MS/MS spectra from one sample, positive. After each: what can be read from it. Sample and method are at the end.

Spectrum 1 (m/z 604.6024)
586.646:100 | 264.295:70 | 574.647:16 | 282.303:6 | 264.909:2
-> Ion formula probably C40H78NO2+. A better scan would help confirm this. Much of the strong signal is not assigned to this ion. Retention 1472 s.

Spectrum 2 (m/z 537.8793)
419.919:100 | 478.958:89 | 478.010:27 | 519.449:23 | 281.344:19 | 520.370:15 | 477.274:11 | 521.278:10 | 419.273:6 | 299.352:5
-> Reads as inorganic or metal-containing ion. Retention 1476 s.

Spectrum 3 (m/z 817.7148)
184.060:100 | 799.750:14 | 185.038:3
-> Ion formula probably C47H98N2O6P+. A better scan would help confirm this. Retention 1477 s.

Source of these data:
Species: Homo sapiens
Mass spectrometer: LTQ Velos ETD
Material: blood plasma
Clinical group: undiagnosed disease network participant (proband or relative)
Method: LC-MS/MS lipidomics positive mode
Data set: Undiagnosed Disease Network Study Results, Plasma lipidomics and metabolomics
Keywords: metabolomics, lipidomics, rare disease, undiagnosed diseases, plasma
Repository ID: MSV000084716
